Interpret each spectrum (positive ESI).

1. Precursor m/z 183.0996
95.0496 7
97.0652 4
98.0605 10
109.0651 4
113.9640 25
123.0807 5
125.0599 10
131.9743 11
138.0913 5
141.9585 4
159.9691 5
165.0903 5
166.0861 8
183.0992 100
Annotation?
Mass differences fit H2O to 165.0903. Low-mass fragments fit 109.0651 C7H9O+. No confident formula. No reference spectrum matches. Retention 0.9 min.

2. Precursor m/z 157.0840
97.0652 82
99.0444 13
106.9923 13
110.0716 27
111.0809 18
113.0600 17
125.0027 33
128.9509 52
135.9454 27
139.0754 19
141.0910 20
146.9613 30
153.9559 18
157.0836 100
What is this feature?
Best ion formula, uncertain: C6H14NaO3+. The call may need more than this one scan. Retention 0.8 min.

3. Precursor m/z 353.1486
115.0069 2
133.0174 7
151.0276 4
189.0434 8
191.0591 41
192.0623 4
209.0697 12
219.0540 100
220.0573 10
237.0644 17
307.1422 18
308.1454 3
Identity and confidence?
[2M+Na]+ of C9H11NO2, probably Phenylalanine, NC(Cc1ccccc1)C(=O)O. Another ion of the same compound would help confirm this. Retention 0.7 min.

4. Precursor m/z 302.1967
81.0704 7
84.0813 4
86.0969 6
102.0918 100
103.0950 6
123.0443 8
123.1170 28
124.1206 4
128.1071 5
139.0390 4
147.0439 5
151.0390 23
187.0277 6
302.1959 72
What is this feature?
[M+H]+ of C15H27NO5, probably CC1(C)CC(OC(=O)CCC(=O)O)CC(C)(C)N1CCO. Retention 0.8 min.
Structure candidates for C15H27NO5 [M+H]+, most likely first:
- CC1(C)CC(OC(=O)CCC(=O)O)CC(C)(C)N1CCO: 71%
- something else: 29%

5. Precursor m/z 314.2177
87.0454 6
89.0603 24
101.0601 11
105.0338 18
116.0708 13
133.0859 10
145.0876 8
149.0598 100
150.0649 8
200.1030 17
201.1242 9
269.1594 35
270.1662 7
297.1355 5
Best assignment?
Mass differences fit C2H7N to 269.1594. Peaks explained: 269.1594 C11H25O7+, 149.0598 C9H9O2+, 133.0859 C6H13O3+, 105.0338 C7H5O+, 101.0601 C5H9O2+, 89.0603 C4H9O2+. Best ion formula, uncertain: C13H32NO7+. Retention 0.9 min.

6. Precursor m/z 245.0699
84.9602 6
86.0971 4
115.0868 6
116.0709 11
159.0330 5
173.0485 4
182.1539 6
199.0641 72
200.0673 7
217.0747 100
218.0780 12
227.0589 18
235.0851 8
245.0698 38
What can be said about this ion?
Reads as metal adduct ion. Retention 0.9 min.

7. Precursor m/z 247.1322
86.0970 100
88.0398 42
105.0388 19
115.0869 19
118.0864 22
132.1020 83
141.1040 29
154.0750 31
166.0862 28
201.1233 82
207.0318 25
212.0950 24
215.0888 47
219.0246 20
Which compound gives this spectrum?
Mass differences fit H2O + NH3 to 212.0950. Low-mass fragments fit 115.0869 C5H11N2O+, 86.0970 C5H12N+. Often a marker: 86.0970 (leucine or isoleucine immonium); isomers are possible. No confident formula. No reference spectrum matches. Retention 0.7 min.

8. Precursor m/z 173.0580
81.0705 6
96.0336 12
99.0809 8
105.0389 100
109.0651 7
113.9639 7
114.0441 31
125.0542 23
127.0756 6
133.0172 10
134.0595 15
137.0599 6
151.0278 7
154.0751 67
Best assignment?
Mass differences fit CH4S to 125.0542. Low-mass fragments fit 109.0651 C7H9O+, 81.0705 C6H9+. No confident formula. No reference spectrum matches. Retention 0.7 min.

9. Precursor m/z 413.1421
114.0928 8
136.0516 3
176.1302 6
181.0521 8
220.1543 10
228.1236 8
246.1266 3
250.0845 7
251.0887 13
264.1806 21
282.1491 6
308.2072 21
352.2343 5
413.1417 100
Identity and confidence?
Mass differences fit C6H10O5 to 251.0887. Composition C17H26NaO10+; not identified further. This scan alone may not settle the call. Retention 0.8 min.

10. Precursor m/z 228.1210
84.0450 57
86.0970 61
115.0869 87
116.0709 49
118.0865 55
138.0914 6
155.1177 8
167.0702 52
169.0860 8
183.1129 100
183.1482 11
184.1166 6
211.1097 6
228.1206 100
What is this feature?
Best ion formula, uncertain: C9H19NNaO4+. Another ion of the same compound would help confirm this. Retention 0.8 min.

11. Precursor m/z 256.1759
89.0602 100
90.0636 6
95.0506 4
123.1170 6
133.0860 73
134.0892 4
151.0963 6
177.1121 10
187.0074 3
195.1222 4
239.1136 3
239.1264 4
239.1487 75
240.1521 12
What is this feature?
Mass differences fit NH3 to 239.1487. [M+NH4]+ of C10H22O6, probably pentaethylene glycol, OCCOCCOCCOCCOCCO. Retention 0.8 min.
Structure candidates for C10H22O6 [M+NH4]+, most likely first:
- pentaethylene glycol, OCCOCCOCCOCCOCCO: 89%
- something else: 11%

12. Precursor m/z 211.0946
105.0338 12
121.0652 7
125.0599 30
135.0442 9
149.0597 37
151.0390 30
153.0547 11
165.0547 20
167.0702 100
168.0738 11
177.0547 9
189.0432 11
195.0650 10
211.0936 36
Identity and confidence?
Best ion formula, uncertain: C9H16NaO4+. The call may need more than this one scan. Retention 0.8 min.

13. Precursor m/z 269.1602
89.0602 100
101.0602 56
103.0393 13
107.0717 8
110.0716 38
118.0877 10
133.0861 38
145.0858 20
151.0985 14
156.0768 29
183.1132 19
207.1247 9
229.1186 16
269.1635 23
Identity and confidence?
Likely formula C11H24O7 ([M+H]+, ion C11H25O7+). This scan alone may not settle the call. Retention 0.8 min.
Structure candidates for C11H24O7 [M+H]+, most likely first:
- OCCOCCOCCOCC(O)COCCO (in silico): 7%
- 1,3-bis[2-(2-hydroxyethoxy)ethoxy]propan-2-ol, OCCOCCOCC(O)COCCOCCO: 5%
- something else: 88%

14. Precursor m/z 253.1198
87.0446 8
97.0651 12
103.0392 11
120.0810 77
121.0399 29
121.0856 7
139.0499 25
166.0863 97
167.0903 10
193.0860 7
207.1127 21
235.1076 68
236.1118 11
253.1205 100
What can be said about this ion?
Low-mass fragments fit 139.0499 C6H7N2O2+, 120.0810 C8H10N+, 103.0392 C4H7O3+, 97.0651 C6H9O+, 87.0446 C4H7O2+. Often a marker: 120.0810 (phenylalanine immonium); isomers are possible. No confident formula. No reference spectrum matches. Retention 0.9 min.

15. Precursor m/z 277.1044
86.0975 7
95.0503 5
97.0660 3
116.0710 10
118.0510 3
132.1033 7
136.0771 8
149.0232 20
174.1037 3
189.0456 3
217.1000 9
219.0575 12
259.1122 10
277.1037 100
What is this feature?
Low-mass fragments fit 116.0710 C5H10NO2+. No confident formula. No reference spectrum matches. Retention 0.8 min.

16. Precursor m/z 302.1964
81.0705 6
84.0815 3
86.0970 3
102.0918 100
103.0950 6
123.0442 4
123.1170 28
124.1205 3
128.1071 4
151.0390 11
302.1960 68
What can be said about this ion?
Fragments: 123.1170 C9H15+, 102.0918 C5H12NO+. [M+H]+ of C15H27NO5; best candidate, uncertain: CC1(C)CC(OC(=O)CCC(=O)O)CC(C)(C)N1CCO. Retention 0.9 min.
Structure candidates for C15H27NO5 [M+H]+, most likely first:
- CC1(C)CC(OC(=O)CCC(=O)O)CC(C)(C)N1CCO: 65%
- CC1(C)CC(O)CC(C)(C)N1CCOC(=O)CCC(=O)O: 5%
- CCON1C(C)(C)CC(OC(=O)CCC(=O)O)CC1(C)C: 4%
- CC(O)N1C(C)(C)CC(OC(=O)CCC(=O)O)CC1(C)C: 3%
- something else: 23%

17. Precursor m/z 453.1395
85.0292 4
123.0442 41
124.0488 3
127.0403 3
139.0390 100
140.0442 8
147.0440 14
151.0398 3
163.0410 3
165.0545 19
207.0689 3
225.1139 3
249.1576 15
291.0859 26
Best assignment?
Mass differences fit C6H10O5 to 291.0859. [M+H]+ of C21H24O11; a weak lead is Catechin 7-O-glucopyranoside, OCC1OC(Oc2cc(O)c3c(c2)OC(c2ccc(O)c(O)c2)C(O)C3)C(O)C(O)C1O or something close to it. Class: Flavonoids. Retention 0.9 min.
Structure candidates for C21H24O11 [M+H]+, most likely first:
- Catechin 7-O-glucopyranoside, OCC1OC(Oc2cc(O)c3c(c2)OC(c2ccc(O)c(O)c2)C(O)C3)C(O)C(O)C1O: 50%
- Catechin-5-O-glucoside, OCC1OC(Oc2cc(O)cc3c2CC(O)C(c2ccc(O)c(O)c2)O3)C(O)C(O)C1O: 17%
- Catechin 4'-O-glucopyranoside, OCC1OC(Oc2ccc(C3Oc4cc(O)cc(O)c4CC3O)cc2O)C(O)C(O)C1O: 7%
- Catechin 3'-glucoside, OCC1OC(Oc2cc(C3Oc4cc(O)cc(O)c4CC3O)ccc2O)C(O)C(O)C1O: 5%
- something else: 21%

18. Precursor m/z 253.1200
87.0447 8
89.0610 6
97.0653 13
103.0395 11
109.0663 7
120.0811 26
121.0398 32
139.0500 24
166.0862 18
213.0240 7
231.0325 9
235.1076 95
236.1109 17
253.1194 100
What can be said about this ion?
Best ion formula, uncertain: C12H17N2O4+. Retention 0.8 min.

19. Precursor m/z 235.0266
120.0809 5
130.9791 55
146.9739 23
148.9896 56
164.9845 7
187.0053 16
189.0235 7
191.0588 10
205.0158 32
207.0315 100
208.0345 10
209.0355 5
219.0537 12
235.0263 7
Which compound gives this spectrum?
Reads as iron adduct ion (FeC7H15O5+). Retention 0.7 min.

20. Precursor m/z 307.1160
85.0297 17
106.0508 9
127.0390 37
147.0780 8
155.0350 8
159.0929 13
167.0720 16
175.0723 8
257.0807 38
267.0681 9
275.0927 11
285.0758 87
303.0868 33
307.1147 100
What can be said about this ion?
Low-mass fragments fit 155.0350 C7H7O4+, 106.0508 C3H8NO3+. No confident formula. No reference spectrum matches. Retention 0.9 min.

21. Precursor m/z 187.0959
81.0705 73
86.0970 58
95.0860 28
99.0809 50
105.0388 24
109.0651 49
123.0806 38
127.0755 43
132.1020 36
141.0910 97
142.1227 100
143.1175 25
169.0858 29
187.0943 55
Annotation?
Mass differences fit H2O to 169.0858, CH2O2 to 141.0910, C2H4O2 to 127.0755, CH2O2 + H2O to 123.0806. Low-mass fragments fit 123.0806 C8H11O+, 109.0651 C7H9O+, 99.0809 C6H11O+, 95.0860 C7H11+, 81.0705 C6H9+. No confident formula. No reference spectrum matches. Retention 0.8 min.

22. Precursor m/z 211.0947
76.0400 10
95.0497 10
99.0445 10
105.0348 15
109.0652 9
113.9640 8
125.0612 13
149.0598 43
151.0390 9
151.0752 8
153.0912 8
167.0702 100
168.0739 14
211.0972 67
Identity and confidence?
Low-mass fragments fit 99.0445 C5H7O2+, 76.0400 C2H6NO2+. No confident formula. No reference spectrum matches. Retention 0.7 min.

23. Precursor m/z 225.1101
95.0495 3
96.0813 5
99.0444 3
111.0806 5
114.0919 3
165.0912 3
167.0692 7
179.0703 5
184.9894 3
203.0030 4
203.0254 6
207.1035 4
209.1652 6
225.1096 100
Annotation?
Best ion formula, uncertain: C10H18NaO4+. This scan alone may not settle the call. Retention 0.9 min.

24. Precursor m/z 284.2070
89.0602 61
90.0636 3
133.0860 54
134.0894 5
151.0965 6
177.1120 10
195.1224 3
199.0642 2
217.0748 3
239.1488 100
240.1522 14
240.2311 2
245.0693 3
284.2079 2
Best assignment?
Mass differences fit C2H7N to 239.1488. [M+NH4]+ of C12H26O6; best candidate, uncertain: 3,6,9,12,15-Pentaoxaheptadecan-1-ol, CCOCCOCCOCCOCCOCCO. Class: Organooxygen compounds. Retention 0.9 min.
Structure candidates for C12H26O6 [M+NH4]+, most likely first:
- 3,6,9,12,15-Pentaoxaheptadecan-1-ol, CCOCCOCCOCCOCCOCCO: 55%
- something else: 45%

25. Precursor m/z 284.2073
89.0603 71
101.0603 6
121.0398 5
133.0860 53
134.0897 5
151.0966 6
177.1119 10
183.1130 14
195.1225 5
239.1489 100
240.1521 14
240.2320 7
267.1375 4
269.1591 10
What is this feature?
Mass differences fit C2H7N to 239.1489. Likely formula C12H26O6 ([M+NH4]+, ion C12H30NO6+). Class: Organooxygen compounds. This scan alone may not settle the call. Retention 0.8 min.
Structure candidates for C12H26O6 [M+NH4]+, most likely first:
- 3,6,9,12,15-Pentaoxaheptadecan-1-ol, CCOCCOCCOCCOCCOCCO: 44%
- something else: 56%

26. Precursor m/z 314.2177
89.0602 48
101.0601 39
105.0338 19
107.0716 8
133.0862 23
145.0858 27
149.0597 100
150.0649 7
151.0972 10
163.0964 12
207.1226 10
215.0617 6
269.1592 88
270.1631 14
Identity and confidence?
Main product ions: 269.1592 C11H25O7+, 149.0597 C9H9O2+, 145.0858 C7H13O3+, 133.0862 C6H13O3+, 101.0601 C5H9O2+, 89.0602 C4H9O2+. Best ion formula, uncertain: C13H32NO7+. Retention 0.8 min.

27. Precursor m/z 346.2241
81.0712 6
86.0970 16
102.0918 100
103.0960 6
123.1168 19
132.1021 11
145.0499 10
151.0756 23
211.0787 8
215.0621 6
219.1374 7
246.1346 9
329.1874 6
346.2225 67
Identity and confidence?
Low-mass fragments fit 132.1021 C6H14NO2+, 123.1168 C9H15+, 102.0918 C5H12NO+, 86.0970 C5H12N+. Often a marker: 86.0970 (leucine or isoleucine immonium); isomers are possible. Ranked ion formulas (unconfirmed): C17H32NO6+ 0.23. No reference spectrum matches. Retention 0.8 min.

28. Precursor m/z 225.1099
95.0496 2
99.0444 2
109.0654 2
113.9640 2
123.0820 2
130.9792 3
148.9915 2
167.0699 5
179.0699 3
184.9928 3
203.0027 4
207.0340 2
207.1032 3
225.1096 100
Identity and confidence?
Best ion formula, uncertain: C10H18NaO4+. This scan alone may not settle the call. Retention 0.8 min.

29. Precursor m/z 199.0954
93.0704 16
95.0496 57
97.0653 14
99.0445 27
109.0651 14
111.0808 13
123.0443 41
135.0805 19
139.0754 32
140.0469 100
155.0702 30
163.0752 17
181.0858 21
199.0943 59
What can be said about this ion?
Mass differences fit H2O to 181.0858, 2 H2O to 163.0752, C2H4O2 to 139.0754, CH2O2 + H2O to 135.0805. Low-mass fragments fit 123.0443 C7H7O2+, 109.0651 C7H9O+, 99.0445 C5H7O2+, 95.0496 C6H7O+, 93.0704 C7H9+. No confident formula. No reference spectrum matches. Retention 0.8 min.

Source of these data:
Species: Homo sapiens
Instrument: Q Exactive
Preparation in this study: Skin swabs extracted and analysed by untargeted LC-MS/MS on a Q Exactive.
Material: skin swab
Dataset: MS Person Group 2
